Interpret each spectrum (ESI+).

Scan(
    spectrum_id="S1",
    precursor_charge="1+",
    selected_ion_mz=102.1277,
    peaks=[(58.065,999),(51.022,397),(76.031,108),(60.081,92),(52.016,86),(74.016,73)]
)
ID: Likely formula C6H15N ([M+H]+, ion C6H16N+). Likely class: Organonitrogen compounds. Confidence 0.88. RT = 0.5 min.
Possible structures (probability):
- Triethylamine, CCN(CC)CC as [M+H]+ (40%)
- trimethyl(propyl)azanium, CCC[N+](C)(C)C as [M]+ (22%)
- N,N-dimethylbutylamine, CCCCN(C)C as [M+H]+ (5%)
- diethyl(dimethyl)azanium, CC[N+](C)(C)CC as [M]+ (4%)
- none of these (29%)
Peak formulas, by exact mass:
- m/z 58.065 C3H8N+ (loss of C3H8)
- m/z 60.081 C3H10N+ (loss of C3H6)

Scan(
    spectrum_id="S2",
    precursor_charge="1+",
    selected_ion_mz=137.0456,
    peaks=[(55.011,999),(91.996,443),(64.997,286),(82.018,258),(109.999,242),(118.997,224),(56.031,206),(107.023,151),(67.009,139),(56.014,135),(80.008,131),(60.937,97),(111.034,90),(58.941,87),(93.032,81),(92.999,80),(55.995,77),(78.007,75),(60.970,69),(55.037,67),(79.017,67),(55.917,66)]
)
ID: Ion formula probably C5H5N4O+. A better scan would help confirm this. Much of the strong signal is not assigned to this ion. RT = 0.4 min

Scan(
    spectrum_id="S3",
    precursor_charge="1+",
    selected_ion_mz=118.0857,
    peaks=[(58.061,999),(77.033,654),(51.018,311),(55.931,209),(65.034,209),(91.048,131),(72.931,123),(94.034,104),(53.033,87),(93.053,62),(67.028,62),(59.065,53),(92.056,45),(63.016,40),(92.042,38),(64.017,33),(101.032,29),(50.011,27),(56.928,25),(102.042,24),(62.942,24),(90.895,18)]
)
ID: The ion is C5H12NO2+. A better scan would help confirm this. Much of the strong signal is not assigned to this ion. RT = 0.5 min

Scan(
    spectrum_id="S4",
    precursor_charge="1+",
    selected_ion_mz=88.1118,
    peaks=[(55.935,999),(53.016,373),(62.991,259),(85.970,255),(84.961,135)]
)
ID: Ion formula probably C5H14N+. Much of the strong signal is not assigned to this ion. RT = 0.5 min

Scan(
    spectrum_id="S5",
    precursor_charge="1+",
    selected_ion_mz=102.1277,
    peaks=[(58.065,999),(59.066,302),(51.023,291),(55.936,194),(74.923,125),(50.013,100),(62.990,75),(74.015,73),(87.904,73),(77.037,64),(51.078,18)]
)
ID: Likely formula C6H15N ([M+H]+, ion C6H16N+). Likely class: Organonitrogen compounds. A better scan would help confirm this. Confidence 0.86. RT = 0.5 min.
Possible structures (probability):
- Triethylamine, CCN(CC)CC as [M+H]+ (36%)
- trimethyl(propyl)azanium, CCC[N+](C)(C)C as [M]+ (20%)
- N,N-dimethylbutylamine, CCCCN(C)C as [M+H]+ (4%)
- diethyl(dimethyl)azanium, CC[N+](C)(C)CC as [M]+ (3%)
- none of these (37%)
Peak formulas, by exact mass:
- m/z 58.065 C3H8N+ (loss of C3H8)

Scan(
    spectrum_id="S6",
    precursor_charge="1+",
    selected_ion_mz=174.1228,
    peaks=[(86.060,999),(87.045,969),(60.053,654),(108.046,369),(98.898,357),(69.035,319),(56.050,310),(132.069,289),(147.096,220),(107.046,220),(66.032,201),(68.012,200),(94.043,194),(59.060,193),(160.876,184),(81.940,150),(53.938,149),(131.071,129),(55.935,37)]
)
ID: Ion formula probably C7H16N3O2+. Much of the strong signal is not assigned to this ion. RT = 0.5 min

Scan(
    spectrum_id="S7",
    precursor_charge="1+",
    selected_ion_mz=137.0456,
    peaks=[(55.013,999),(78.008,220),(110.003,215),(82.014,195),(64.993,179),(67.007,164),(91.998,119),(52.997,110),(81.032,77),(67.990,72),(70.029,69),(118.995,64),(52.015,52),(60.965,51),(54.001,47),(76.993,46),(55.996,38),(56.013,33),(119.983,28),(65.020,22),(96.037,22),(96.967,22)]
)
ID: Ion formula probably C5H5N4O+. A better scan would help confirm this. Much of the strong signal is not assigned to this ion. RT = 0.4 min

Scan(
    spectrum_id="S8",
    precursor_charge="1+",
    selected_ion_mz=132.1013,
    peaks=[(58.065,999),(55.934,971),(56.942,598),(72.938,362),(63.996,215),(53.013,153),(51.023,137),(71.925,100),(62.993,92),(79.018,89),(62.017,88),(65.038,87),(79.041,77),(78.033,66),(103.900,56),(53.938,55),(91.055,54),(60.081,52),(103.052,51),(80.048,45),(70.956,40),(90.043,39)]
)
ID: The ion is C6H14NO2+. Much of the strong signal is not assigned to this ion. RT = 0.5 min

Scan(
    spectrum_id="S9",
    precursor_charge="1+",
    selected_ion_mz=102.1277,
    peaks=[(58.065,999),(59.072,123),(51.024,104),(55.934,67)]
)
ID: Likely Triethylamine, CCN(CC)CC (C6H15N, [M+H]+). Likely class: Organonitrogen compounds. Confidence 0.76. RT = 0.4 min.
Possible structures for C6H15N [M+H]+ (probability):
- Triethylamine, CCN(CC)CC (76%)
- none of these (24%)
Peak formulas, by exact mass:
- m/z 58.065 C3H8N+ (loss of C3H8)

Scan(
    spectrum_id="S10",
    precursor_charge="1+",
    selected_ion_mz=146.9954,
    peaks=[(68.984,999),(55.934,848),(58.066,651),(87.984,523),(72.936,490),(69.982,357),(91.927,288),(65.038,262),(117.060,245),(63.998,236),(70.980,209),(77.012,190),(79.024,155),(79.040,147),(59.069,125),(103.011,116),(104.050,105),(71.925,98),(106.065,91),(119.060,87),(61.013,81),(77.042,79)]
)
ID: Reads as inorganic or metal-containing ion. A better scan would help confirm this. Confidence 0.78. RT = 0.5 min

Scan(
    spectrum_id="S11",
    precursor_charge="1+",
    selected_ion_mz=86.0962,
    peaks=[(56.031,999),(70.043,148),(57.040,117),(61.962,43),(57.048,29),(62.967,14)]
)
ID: Ion formula probably C5H12N+. Much of the strong signal is not assigned to this ion. RT = 0.4 min

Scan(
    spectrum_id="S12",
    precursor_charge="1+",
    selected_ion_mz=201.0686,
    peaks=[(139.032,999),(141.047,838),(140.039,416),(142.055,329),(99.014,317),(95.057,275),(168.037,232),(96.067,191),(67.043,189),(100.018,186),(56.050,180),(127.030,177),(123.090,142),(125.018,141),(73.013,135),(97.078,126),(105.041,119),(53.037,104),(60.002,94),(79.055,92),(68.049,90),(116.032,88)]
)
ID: Losses from the precursor: C2H4O2 to 141.047. By mass alone: 79.055 C6H7+, 56.050 C3H6N+. Formula candidates: C8H13N2O2S+ 0.46. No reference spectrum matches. RT = 0.4 min

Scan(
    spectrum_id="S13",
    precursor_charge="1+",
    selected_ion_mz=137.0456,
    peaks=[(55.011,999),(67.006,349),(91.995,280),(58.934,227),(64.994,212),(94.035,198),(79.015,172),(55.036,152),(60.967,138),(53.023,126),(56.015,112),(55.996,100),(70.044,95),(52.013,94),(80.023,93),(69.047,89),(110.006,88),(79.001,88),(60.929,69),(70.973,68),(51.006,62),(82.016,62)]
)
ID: The ion is C5H5N4O+. A better scan would help confirm this. Much of the strong signal is not assigned to this ion. RT = 0.4 min

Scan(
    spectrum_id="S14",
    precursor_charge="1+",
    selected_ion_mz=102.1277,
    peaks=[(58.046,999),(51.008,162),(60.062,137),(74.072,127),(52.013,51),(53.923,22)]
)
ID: Ion formula probably C6H16N+. Much of the strong signal is not assigned to this ion. RT = 0.4 min

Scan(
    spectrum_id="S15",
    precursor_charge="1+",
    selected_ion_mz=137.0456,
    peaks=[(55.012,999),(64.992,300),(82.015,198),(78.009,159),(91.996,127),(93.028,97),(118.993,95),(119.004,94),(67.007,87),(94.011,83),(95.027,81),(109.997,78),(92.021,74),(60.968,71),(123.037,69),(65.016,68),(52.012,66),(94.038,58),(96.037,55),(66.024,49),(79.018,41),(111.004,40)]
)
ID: The ion is C5H5N4O+. A better scan would help confirm this. Much of the strong signal is not assigned to this ion. RT = 0.4 min

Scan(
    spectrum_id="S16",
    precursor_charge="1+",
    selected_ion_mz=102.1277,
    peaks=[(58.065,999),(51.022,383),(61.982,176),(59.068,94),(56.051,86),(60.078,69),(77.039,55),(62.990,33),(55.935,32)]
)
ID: Likely Triethylamine, CCN(CC)CC (C6H15N, [M+H]+). Likely class: Organonitrogen compounds. A better scan would help confirm this. Confidence 0.72. RT = 0.4 min.
Possible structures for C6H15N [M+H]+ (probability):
- Triethylamine, CCN(CC)CC (72%)
- none of these (28%)
Peak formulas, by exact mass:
- m/z 58.065 C3H8N+ (loss of C3H8)

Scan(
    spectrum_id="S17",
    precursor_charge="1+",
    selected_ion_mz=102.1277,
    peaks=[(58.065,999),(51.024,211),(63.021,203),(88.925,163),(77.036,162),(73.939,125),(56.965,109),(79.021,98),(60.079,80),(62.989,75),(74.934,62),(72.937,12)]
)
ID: Likely Triethylamine, CCN(CC)CC (C6H15N, [M+H]+). Likely class: Organonitrogen compounds. A better scan would help confirm this. Confidence 0.72. RT = 0.4 min.
Possible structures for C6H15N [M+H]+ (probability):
- Triethylamine, CCN(CC)CC (72%)
- none of these (28%)
Peak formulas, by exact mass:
- m/z 58.065 C3H8N+ (loss of C3H8)

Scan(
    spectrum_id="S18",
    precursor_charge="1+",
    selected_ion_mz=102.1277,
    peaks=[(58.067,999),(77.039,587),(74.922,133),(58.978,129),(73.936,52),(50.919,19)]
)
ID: The ion is C6H16N+. A better scan would help confirm this. Much of the strong signal is not assigned to this ion. RT = 0.5 min

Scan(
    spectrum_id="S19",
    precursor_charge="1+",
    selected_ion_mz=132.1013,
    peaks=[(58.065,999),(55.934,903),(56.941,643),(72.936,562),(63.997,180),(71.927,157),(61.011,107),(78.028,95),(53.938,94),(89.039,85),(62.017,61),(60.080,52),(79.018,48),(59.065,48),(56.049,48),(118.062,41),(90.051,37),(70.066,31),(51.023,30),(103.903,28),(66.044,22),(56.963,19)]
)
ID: Likely formula C6H13NO2 ([M+H]+, ion C6H14NO2+). Much of the strong signal is not assigned to this ion. RT = 0.5 min

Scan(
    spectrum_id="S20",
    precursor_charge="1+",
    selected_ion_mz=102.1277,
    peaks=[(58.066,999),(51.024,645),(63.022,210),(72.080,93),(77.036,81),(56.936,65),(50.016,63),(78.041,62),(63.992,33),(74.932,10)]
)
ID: Likely formula C6H15N ([M+H]+, ion C6H16N+). Confidence 0.85. RT = 0.5 min.
Possible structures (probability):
- Triethylamine, CCN(CC)CC as [M+H]+ (41%)
- trimethyl(propyl)azanium, CCC[N+](C)(C)C as [M]+ (6%)
- N,N-dimethylbutylamine, CCCCN(C)C as [M+H]+ (5%)
- hexylamine, CCCCCCN as [M+H]+ (3%)
- none of these (45%)
Peak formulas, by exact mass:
- m/z 58.066 C3H8N+ (loss of C3H8)
- m/z 72.080 C4H10N+ (loss of C2H6)

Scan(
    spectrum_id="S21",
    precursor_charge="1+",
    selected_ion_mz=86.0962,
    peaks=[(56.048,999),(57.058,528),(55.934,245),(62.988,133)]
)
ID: Likely formula C5H11N ([M+H]+, ion C5H12N+). Confidence 0.89. RT = 0.5 min.
Possible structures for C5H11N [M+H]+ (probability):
- 1-propylaziridine, CCCN1CC1 (18%)
- 2-ethyl-1-methylaziridine, CCC1CN1C (11%)
- N,N-dimethylprop-2-en-1-amine, C=CCN(C)C (7%)
- none of these (64%)
Peak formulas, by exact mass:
- m/z 56.048 C3H6N+ (loss of C2H6)

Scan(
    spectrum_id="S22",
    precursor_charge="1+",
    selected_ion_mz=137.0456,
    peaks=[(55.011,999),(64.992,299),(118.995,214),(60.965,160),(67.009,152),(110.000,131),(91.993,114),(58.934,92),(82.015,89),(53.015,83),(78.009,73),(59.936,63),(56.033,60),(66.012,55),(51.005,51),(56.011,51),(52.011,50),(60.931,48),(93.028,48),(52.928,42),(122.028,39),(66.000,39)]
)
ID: The ion is C5H5N4O+. A better scan would help confirm this. Much of the strong signal is not assigned to this ion. RT = 0.4 min

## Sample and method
Species named by the depositors: Marine sponges, algae and tunicates
Preparation in this study: Ethanol extracts partitioned with n-BuOH, analysed by UPLC-QTOF-MS/MS (Agilent 6545); pure compounds run as authentic standards.
Study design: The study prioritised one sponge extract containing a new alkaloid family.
Material: marine sponge n-BuOH extract
Method: UPLC-QTOF MS/MS, Agilent 6545
Extract: n-BuOH partition of EtOH extract
Dataset: Marine Specimens Lab
MassIVE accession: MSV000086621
